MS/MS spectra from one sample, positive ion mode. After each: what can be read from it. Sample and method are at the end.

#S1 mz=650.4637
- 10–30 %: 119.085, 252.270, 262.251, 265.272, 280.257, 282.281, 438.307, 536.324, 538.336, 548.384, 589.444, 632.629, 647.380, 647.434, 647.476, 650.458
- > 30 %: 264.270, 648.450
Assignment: Formula candidates: C37H64NO8+ 0.27. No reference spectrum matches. tR 10.6 min.

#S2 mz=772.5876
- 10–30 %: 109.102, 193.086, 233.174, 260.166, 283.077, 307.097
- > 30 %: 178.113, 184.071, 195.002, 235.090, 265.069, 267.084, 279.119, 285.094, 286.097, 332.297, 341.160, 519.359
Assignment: Ion formula probably C43H83NO8P+. tR 12.1 min.

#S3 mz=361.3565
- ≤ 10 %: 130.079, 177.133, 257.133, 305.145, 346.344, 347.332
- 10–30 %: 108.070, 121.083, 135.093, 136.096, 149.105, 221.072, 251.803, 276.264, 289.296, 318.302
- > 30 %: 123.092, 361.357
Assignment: Low-mass fragments fit 136.096 C5H14NO3+, 123.092 C7H11N2+. No formula scored well. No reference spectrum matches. tR 12.7 min.

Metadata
Organism listed for the study: Homo sapiens
Instrument: maXis
Preparation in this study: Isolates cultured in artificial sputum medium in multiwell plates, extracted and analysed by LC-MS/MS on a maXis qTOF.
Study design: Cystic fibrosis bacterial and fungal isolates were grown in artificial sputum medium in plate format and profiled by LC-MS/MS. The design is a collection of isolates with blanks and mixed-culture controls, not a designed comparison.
Medium: artificial sputum medium
Material: culture
Project: CF Strains ASM Media
Keywords: Cystic Fibrosis, isolates, pathogen
Accession: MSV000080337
